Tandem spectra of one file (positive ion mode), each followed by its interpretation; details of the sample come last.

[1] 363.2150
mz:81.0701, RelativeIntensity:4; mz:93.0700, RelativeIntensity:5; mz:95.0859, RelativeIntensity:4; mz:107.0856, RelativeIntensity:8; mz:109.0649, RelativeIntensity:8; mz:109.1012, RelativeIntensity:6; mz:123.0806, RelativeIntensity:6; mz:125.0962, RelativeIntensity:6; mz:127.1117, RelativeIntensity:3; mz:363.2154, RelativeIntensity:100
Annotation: Best ion formula, uncertain: C21H31O5+. (p = 0.72). It comes off at 275 s.
Peak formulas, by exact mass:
- 81.0701: C6H9+
- 93.0700: C7H9+
- 95.0859: C7H11+
- 107.0856: C8H11+
- 109.0649: C7H9O+
- 109.1012: C8H13+
- 123.0806: C8H11O+
- 125.0962: C8H13O+
- 127.1117: C8H15O+
- 363.2154: C21H31O5+ (precursor)

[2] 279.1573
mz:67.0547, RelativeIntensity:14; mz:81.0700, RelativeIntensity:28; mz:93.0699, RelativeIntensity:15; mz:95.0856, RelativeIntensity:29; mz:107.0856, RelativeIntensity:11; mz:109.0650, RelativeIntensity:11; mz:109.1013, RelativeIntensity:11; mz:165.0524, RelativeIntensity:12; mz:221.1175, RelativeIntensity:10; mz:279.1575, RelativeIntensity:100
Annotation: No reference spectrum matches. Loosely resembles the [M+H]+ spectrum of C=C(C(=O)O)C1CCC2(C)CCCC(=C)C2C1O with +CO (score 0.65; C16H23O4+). Candidate ion formulas, none certain: C14H24NaO4+ (100% of fragment height). Small ions: 109.1013 C8H13+, 109.0650 C7H9O+, 107.0856 C8H11+, 95.0856 C7H11+, 93.0699 C7H9+, 81.0700 C6H9+, 67.0547 C5H7+. It comes off at 268 s.

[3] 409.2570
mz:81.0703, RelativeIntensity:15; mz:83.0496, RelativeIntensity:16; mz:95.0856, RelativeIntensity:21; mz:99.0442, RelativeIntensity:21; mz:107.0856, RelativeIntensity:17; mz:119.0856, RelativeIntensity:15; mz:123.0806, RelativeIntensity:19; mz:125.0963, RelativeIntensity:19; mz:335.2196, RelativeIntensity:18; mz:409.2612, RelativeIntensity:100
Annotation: Best ion formula, uncertain: C23H37O6+. Another ion of the same compound would help confirm this. (p = 0.54). It comes off at 274 s.
Peak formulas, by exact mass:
- 81.0703: C6H9+
- 83.0496: C5H7O+
- 95.0856: C7H11+
- 99.0442: C5H7O2+
- 107.0856: C8H11+
- 119.0856: C9H11+
- 123.0806: C8H11O+
- 125.0963: C8H13O+
- 409.2612: C23H37O6+ (precursor)

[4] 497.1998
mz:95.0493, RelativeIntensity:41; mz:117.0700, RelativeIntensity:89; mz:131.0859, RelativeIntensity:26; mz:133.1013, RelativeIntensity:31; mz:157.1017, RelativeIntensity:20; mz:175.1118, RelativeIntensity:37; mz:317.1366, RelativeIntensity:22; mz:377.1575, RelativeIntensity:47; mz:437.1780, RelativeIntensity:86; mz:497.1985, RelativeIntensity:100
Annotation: Likely formula C22H34O11 ([M+Na]+, ion C22H34NaO11+). (p = 0.80). It comes off at 267 s.
Peak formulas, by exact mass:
- 95.0493: C6H7O+
- 117.0700: C9H9+
- 131.0859: C10H11+
- 133.1013: C10H13+
- 157.1017: C12H13+
- 175.1118: C12H15O+
- 317.1366: C16H22NaO5+
- 377.1575: C18H26NaO7+
- 437.1780: C20H30NaO9+
- 497.1985: C22H34NaO11+ (precursor)

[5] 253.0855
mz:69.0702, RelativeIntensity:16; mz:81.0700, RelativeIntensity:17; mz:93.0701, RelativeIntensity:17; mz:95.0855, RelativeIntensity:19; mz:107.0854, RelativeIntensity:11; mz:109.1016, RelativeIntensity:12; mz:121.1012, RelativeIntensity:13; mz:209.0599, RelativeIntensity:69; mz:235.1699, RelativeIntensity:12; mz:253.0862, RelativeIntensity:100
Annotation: Likely formula C16H12O3 ([M+H]+, ion C16H13O3+). It comes off at 278 s.

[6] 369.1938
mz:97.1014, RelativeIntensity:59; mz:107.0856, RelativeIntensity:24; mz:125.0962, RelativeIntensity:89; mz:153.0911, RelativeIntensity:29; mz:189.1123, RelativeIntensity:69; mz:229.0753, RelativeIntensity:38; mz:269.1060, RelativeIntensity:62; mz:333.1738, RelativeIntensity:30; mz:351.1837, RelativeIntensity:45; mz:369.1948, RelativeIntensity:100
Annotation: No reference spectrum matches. Candidate ion formulas, none certain: C16H33O7S+ (96% of fragment height); C16H35O5P2+ (100% of fragment height). Top candidate: [M+H]+ of C16H32O7S. Under C16H33O7S+: assigned ions: 351.1837 C16H31O6S+, 333.1738 C16H29O5S+, 269.1060 C10H21O6S+, 229.0753 C7H17O6S+, 189.1123 C9H17O4+, 153.0911 C9H13O2+, 125.0962 C8H13O+, 107.0856 C8H11+, 97.1014 C7H13+. Neutral losses: H2O to 351.1837, 2 H2O to 333.1738. It comes off at 264 s.

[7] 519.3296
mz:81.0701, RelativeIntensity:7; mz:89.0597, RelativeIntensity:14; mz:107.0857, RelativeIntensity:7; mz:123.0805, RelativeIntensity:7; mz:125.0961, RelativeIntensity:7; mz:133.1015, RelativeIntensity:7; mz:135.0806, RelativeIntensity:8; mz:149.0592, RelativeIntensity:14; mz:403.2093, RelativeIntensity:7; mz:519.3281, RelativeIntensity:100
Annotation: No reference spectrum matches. Candidate ion formulas, none certain: C28H48NaO7+ (96% of fragment height). Small ions: 135.0806 C9H11O+, 133.1015 C10H13+, 125.0961 C8H13O+, 123.0805 C8H11O+, 107.0857 C8H11+, 89.0597 C4H9O2+, 81.0701 C6H9+. Commonly read as 89.0597 (polyethylene glycol unit), though other structures fit. It comes off at 272 s.

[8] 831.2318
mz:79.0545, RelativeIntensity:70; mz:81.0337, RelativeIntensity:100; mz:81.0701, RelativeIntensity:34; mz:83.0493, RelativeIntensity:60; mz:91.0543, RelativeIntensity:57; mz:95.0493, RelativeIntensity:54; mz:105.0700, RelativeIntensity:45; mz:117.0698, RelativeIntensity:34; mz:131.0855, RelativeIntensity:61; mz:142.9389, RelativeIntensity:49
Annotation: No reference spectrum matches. Formula: undetermined. Small ions: 131.0855 C10H11+, 117.0698 C9H9+, 105.0700 C8H9+, 95.0493 C6H7O+, 91.0543 C7H7+, 83.0493 C5H7O+, 81.0701 C6H9+, 81.0337 C5H5O+, 79.0545 C6H7+. Commonly read as 91.0543 (benzyl or tropylium), though other structures fit. It comes off at 264 s.

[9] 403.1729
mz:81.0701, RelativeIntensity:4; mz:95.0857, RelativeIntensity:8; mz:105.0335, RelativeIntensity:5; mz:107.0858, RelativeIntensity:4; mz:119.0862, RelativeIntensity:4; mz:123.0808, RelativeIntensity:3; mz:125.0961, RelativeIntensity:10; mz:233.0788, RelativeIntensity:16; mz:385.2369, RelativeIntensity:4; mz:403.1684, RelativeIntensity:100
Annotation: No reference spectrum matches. Candidate ion formulas, none certain: C15H32O10P+ (88% of fragment height); C20H28NaO7+ (88% of fragment height). Small ions: 123.0808 C8H11O+, 119.0862 C9H11+, 107.0858 C8H11+, 95.0857 C7H11+, 81.0701 C6H9+. It comes off at 272 s.

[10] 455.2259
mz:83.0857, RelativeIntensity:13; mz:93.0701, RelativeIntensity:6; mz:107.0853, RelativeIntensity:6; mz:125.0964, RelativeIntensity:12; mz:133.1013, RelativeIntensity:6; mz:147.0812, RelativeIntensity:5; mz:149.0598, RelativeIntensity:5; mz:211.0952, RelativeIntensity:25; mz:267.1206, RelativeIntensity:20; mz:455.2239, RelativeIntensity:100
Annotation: Best ion formula, uncertain: C21H36NaO9+. It comes off at 274 s.
Peak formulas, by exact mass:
- 83.0857: C6H11+
- 93.0701: C7H9+
- 107.0853: C8H11+
- 125.0964: C8H13O+
- 133.1013: C10H13+
- 147.0812: C10H11O+
- 149.0598: C9H9O2+
- 211.0952: C9H16NaO4+
- 267.1206: C12H20NaO5+
- 455.2239: C21H36NaO9+ (precursor)

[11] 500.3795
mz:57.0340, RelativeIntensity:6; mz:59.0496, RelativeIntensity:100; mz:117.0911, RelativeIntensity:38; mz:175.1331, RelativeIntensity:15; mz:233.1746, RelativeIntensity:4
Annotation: Likely PPG (8), CC(O)COC(C)COC(C)COC(C)COC(C)COC(C)COC(C)COC(C)CO (C24H50O9, [M+NH4]+). Likely class: Organooxygen compounds. (p = 0.72). It comes off at 273 s.
Peak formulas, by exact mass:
- 57.0340: C3H5O+
- 59.0496: C3H7O+
- 117.0911: C6H13O2+
- 175.1331: C9H19O3+
- 233.1746: C12H25O4+
Chance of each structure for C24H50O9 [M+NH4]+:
- PPG (8), CC(O)COC(C)COC(C)COC(C)COC(C)COC(C)COC(C)COC(C)CO 72%
- CC(O)COC(C)COC(C)COC(C)COCC(C)OCC(C)OCC(C)OCC(C)O 6%
- not listed 22%

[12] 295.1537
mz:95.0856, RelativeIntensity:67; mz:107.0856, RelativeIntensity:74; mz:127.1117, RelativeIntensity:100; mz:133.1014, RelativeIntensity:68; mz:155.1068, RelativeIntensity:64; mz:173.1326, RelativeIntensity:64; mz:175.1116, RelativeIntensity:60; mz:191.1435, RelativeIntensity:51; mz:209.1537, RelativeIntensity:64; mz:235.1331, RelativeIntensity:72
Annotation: Likely formula C16H22O5 ([M+H]+, ion C16H23O5+). A better scan would help confirm this. (p = 0.89). It comes off at 271 s.
Peak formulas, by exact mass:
- 95.0856: C7H11+
- 107.0856: C8H11+
- 127.1117: C8H15O+
- 133.1014: C10H13+
- 155.1068: C9H15O2+
- 173.1326: C13H17+
- 175.1116: C12H15O+
- 191.1435: C13H19O+
- 209.1537: C13H21O2+
- 235.1331: C14H19O3+

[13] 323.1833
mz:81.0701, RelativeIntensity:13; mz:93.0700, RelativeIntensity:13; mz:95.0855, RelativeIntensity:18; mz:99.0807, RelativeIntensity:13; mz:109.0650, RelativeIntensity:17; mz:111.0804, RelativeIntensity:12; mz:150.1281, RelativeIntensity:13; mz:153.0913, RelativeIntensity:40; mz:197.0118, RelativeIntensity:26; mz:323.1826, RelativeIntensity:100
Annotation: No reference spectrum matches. Formula: undetermined. Small ions: 150.1281 C10H16N+, 109.0650 C7H9O+, 99.0807 C6H11O+, 95.0855 C7H11+, 93.0700 C7H9+, 81.0701 C6H9+. It comes off at 278 s.

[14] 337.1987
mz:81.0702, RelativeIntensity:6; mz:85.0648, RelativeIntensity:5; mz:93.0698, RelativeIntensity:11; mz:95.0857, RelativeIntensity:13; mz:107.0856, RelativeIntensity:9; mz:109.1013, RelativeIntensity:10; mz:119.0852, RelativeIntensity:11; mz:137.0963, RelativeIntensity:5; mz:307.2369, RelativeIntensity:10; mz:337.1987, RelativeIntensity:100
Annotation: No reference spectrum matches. Formula: undetermined. Small ions: 137.0963 C9H13O+, 119.0852 C9H11+, 109.1013 C8H13+, 107.0856 C8H11+, 95.0857 C7H11+, 93.0698 C7H9+, 85.0648 C5H9O+, 81.0702 C6H9+. It comes off at 276 s.

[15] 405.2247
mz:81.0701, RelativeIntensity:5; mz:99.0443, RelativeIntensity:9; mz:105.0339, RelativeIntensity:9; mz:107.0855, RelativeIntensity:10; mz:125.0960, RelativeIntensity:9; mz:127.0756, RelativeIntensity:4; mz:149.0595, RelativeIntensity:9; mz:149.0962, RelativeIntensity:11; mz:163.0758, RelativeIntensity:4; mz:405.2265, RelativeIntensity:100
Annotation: Best ion formula, uncertain: C21H34NaO6+. A better scan would help confirm this. (p = 0.78). It comes off at 263 s.
Peak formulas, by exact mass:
- 81.0701: C6H9+
- 99.0443: C5H7O2+
- 105.0339: C7H5O+
- 107.0855: C8H11+
- 125.0960: C8H13O+
- 127.0756: C7H11O2+
- 149.0595: C9H9O2+
- 149.0962: C10H13O+
- 163.0758: C10H11O2+
- 405.2265: C21H34NaO6+ (precursor)

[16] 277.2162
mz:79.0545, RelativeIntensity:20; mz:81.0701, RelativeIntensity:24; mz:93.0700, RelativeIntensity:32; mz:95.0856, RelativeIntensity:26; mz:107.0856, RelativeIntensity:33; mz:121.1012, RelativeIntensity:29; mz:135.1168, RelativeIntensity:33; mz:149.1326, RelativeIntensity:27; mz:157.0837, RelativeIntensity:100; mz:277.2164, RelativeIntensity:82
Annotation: Composition C18H29O2+; not identified further. Likely class: Fatty Acyls. Possibly formed in the source. (p = 1.00). It comes off at 274 s.
Peak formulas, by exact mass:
- 79.0545: C6H7+
- 81.0701: C6H9+
- 93.0700: C7H9+
- 95.0856: C7H11+
- 107.0856: C8H11+
- 121.1012: C9H13+
- 135.1168: C10H15+
- 149.1326: C11H17+
- 277.2164: C18H29O2+ (precursor)

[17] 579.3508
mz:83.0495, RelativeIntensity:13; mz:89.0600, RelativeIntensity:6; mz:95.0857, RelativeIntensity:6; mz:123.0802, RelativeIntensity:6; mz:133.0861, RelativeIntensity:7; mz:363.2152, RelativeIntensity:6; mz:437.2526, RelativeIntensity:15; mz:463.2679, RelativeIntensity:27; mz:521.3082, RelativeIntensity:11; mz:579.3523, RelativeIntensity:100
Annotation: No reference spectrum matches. Candidate ion formulas, none certain: C30H52NaO9+ (100% of fragment height). Small ions: 133.0861 C6H13O3+, 95.0857 C7H11+, 89.0600 C4H9O2+, 83.0495 C5H7O+. Commonly read as 133.0861 (polyethylene glycol unit), 89.0600 (polyethylene glycol unit), though other structures fit. It comes off at 270 s.

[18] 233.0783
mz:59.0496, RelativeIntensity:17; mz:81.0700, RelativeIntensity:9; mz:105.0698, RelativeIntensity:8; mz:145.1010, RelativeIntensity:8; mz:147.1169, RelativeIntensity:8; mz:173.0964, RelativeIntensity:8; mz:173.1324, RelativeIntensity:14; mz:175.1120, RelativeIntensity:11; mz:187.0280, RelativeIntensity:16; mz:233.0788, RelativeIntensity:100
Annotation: Likely formula C11H14O4 ([M+Na]+, ion C11H14NaO4+). (p = 0.79). It comes off at 275 s.
Peak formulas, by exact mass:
- 59.0496: C3H7O+
- 81.0700: C6H9+
- 105.0698: C8H9+
- 233.0788: C11H14NaO4+ (precursor)

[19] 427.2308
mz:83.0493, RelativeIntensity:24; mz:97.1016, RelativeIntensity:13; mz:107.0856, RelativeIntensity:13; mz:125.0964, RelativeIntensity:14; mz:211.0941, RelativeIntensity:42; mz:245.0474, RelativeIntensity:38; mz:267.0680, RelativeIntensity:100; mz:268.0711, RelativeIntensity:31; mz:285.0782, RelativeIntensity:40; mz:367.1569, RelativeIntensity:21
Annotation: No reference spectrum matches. Formula: undetermined. Small ions: 125.0964 C8H13O+, 107.0856 C8H11+, 97.1016 C7H13+, 83.0493 C5H7O+. It comes off at 263 s.

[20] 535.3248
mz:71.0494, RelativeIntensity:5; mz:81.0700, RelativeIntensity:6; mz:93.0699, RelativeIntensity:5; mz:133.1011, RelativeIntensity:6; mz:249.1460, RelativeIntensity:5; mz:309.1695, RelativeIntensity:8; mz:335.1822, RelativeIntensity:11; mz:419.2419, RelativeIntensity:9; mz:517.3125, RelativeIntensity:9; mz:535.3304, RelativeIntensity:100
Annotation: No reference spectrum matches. Candidate ion formulas, none certain: C28H48NaO8+ (100% of fragment height). Top candidate: [M+Na]+ of C28H48O8. Under C28H48NaO8+: fragment formulas: 517.3125 C28H46NaO7+, 419.2419 C22H36NaO6+, 335.1822 C17H28NaO5+, 309.1695 C17H25O5+, 249.1460 C13H22NaO3+, 133.1011 C10H13+, 93.0699 C7H9+, 81.0700 C6H9+, 71.0494 C4H7O+. It comes off at 268 s.

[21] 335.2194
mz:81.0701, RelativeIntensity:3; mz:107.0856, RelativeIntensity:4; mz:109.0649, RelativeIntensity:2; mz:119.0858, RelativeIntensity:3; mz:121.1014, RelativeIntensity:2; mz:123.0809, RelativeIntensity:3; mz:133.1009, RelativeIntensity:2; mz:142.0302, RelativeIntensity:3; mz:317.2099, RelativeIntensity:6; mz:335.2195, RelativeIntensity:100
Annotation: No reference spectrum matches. Formula: undetermined. Neutral losses: H2O to 317.2099. Small ions: 133.1009 C10H13+, 123.0809 C8H11O+, 121.1014 C9H13+, 119.0858 C9H11+, 109.0649 C7H9O+, 107.0856 C8H11+, 81.0701 C6H9+. It comes off at 277 s.

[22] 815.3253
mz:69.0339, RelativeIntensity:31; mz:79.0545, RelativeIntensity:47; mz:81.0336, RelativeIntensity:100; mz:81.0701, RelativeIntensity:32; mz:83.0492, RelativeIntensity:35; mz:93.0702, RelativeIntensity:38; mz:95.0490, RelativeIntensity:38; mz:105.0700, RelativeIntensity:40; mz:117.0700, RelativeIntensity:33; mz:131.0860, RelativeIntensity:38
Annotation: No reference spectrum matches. Formula: undetermined. Small ions: 131.0860 C10H11+, 117.0700 C9H9+, 105.0700 C8H9+, 93.0702 C7H9+, 83.0492 C5H7O+, 81.0701 C6H9+, 81.0336 C5H5O+, 79.0545 C6H7+, 69.0339 C4H5O+. It comes off at 276 s.

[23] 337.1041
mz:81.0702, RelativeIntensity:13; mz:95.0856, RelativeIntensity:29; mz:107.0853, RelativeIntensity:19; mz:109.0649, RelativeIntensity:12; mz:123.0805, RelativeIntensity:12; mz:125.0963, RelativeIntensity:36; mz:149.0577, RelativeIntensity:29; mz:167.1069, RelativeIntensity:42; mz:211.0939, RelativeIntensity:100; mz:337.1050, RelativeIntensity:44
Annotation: Best ion formula, uncertain: C18H18NaO5+. (p = 0.59). It comes off at 278 s.
Peak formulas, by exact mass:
- 81.0702: C6H9+
- 95.0856: C7H11+
- 107.0853: C8H11+
- 109.0649: C7H9O+
- 123.0805: C8H11O+
- 125.0963: C8H13O+
- 149.0577: C7H10NaO2+
- 167.1069: C10H15O2+
- 337.1050: C18H18NaO5+ (precursor)

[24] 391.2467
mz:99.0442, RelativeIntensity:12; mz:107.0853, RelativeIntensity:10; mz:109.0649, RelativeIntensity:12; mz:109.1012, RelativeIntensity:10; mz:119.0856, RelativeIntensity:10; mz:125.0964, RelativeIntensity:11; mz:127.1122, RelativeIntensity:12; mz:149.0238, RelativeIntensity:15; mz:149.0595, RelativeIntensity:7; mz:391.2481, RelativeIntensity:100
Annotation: Composition C23H35O5+; not identified further. A better scan would help confirm this. (p = 0.91). It comes off at 267 s.
Peak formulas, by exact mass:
- 99.0442: C5H7O2+
- 107.0853: C8H11+
- 109.0649: C7H9O+
- 109.1012: C8H13+
- 119.0856: C9H11+
- 125.0964: C8H13O+
- 127.1122: C8H15O+
- 149.0238: C8H5O3+
- 149.0595: C9H9O2+
- 391.2481: C23H35O5+ (precursor)

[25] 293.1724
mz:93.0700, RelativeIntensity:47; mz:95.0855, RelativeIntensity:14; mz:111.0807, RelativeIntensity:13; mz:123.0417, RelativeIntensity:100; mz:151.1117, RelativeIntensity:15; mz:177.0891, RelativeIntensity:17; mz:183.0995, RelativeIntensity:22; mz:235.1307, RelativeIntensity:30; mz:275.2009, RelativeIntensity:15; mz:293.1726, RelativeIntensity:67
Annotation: Likely formula C15H26O4 ([M+Na]+, ion C15H26NaO4+). A better scan would help confirm this. (p = 0.70). It comes off at 273 s.
Peak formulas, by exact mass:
- 93.0700: C7H9+
- 95.0855: C7H11+
- 111.0807: C7H11O+
- 123.0417: C5H8NaO2+
- 151.1117: C10H15O+
- 177.0891: C9H14NaO2+
- 183.0995: C8H16NaO3+
- 235.1307: C12H20NaO3+
- 293.1726: C15H26NaO4+ (precursor)

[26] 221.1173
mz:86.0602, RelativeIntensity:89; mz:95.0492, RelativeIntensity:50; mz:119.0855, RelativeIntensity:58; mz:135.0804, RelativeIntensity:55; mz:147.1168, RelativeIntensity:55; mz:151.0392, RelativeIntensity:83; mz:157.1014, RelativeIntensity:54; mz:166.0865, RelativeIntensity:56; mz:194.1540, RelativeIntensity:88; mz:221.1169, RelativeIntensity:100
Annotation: Composition C13H17O3+; not identified further. (p = 1.00). It comes off at 270 s.
Peak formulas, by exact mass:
- 95.0492: C6H7O+
- 119.0855: C9H11+
- 135.0804: C9H11O+
- 147.1168: C11H15+
- 151.0392: C8H7O3+
- 157.1014: C12H13+
- 221.1169: C13H17O3+ (precursor)
Chance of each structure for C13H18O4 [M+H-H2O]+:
- 8-(5-formylfuran-2-yl)octanoic acid, O=Cc1ccc(CCCCCCCC(=O)O)o1 37%
- not listed 63%

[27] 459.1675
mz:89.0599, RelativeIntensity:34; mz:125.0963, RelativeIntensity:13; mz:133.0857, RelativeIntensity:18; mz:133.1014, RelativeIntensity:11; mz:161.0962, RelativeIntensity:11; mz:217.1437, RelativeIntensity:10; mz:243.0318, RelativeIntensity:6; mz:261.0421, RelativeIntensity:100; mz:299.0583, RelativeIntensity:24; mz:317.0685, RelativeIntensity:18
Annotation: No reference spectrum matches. Candidate ion formulas, none certain: C21H31O9S+ (100% of fragment height). Top candidate: [M+H]+ of C21H30O9S. Under C21H31O9S+: assigned ions: 317.0685 C13H17O7S+, 299.0583 C13H15O6S+, 261.0421 C10H13O6S+, 243.0318 C10H11O5S+, 217.1437 C11H21O4+, 161.0962 C11H13O+, 133.1014 C10H13+, 133.0857 C6H13O3+, 125.0963 C8H13O+, 89.0599 C4H9O2+. It comes off at 265 s.

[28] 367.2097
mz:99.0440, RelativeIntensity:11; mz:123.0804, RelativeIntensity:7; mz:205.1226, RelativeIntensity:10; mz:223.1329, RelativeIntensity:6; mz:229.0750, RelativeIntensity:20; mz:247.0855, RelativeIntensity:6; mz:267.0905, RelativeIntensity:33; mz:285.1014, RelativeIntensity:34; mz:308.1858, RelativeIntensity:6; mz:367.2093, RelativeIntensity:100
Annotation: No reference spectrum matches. Formula: undetermined. It comes off at 279 s.

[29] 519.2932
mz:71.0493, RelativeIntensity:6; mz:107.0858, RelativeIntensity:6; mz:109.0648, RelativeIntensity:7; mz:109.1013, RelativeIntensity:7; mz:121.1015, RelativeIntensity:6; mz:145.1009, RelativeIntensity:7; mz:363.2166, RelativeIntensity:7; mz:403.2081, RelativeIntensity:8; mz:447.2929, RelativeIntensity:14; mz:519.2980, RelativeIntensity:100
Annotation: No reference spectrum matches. Candidate ion formulas, none certain: C27H44NaO8+ (96% of fragment height). Small ions: 145.1009 C11H13+, 121.1015 C9H13+, 109.1013 C8H13+, 107.0858 C8H11+, 71.0493 C4H7O+. It comes off at 277 s.

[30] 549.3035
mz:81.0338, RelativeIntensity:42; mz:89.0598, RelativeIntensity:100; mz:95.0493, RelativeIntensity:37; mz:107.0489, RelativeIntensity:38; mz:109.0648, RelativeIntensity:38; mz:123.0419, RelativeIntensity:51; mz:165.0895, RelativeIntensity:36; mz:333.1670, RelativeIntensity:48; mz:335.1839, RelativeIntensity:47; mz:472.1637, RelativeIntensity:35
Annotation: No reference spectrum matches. Formula: undetermined. Small ions: 95.0493 C6H7O+, 89.0598 C4H9O2+, 81.0338 C5H5O+. Commonly read as 89.0598 (polyethylene glycol unit), though other structures fit. It comes off at 279 s.

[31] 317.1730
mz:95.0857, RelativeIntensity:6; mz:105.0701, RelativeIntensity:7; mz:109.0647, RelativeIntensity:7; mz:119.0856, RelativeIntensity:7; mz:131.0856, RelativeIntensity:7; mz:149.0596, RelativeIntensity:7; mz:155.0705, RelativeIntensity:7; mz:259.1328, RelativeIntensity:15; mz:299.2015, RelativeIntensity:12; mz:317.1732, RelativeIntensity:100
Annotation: Best ion formula, uncertain: C17H26NaO4+. Another ion of the same compound would help confirm this. (p = 0.62). It comes off at 269 s.
Peak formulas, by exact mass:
- 95.0857: C7H11+
- 105.0701: C8H9+
- 109.0647: C7H9O+
- 119.0856: C9H11+
- 131.0856: C10H11+
- 149.0596: C9H9O2+
- 155.0705: C8H11O3+
- 317.1732: C17H26NaO4+ (precursor)

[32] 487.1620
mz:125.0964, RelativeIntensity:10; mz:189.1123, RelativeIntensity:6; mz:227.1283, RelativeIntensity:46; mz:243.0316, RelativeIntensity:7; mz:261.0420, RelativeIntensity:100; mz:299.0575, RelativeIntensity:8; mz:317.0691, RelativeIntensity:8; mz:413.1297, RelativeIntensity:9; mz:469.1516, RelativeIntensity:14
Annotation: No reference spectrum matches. Candidate ion formulas, none certain: C21H28N4NaO6S+ (100% of fragment height); C29H24N2NaO4+ (94% of fragment height). Neutral losses: H2O to 469.1516. Small ions: 125.0964 C8H13O+. It comes off at 277 s.

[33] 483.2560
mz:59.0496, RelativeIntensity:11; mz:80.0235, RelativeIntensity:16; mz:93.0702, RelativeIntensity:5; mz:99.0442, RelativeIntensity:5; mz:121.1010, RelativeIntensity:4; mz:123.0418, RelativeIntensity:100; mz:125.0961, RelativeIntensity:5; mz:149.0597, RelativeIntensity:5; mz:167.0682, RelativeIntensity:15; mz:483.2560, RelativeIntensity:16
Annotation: Best ion formula, uncertain: C23H40NaO9+. Another ion of the same compound would help confirm this. (p = 0.76). It comes off at 267 s.
Peak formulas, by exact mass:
- 59.0496: C3H7O+
- 93.0702: C7H9+
- 99.0442: C5H7O2+
- 121.1010: C9H13+
- 123.0418: C5H8NaO2+
- 125.0961: C8H13O+
- 149.0597: C9H9O2+
- 167.0682: C7H12NaO3+
- 483.2560: C23H40NaO9+ (precursor)

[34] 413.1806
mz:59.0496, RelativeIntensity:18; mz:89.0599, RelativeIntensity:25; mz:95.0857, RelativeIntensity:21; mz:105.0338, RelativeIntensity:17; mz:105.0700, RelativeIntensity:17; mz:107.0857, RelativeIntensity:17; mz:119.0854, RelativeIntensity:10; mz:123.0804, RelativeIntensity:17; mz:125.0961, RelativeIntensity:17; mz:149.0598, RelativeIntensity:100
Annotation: Likely formula C20H28O9 ([M+H]+, ion C20H29O9+). A better scan would help confirm this. (p = 0.77). It comes off at 271 s.
Peak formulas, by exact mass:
- 59.0496: C3H7O+
- 89.0599: C4H9O2+
- 95.0857: C7H11+
- 105.0338: C7H5O+
- 105.0700: C8H9+
- 107.0857: C8H11+
- 119.0854: C9H11+
- 123.0804: C8H11O+
- 125.0961: C8H13O+
- 149.0598: C9H9O2+

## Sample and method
Mass spectrometer: Q Exactive
Study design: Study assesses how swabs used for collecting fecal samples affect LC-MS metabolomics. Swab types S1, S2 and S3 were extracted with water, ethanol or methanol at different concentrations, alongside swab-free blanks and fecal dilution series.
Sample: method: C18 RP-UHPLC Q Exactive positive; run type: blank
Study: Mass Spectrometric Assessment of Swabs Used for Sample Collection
Tags: Swab, metabolomics, GNPS, feces
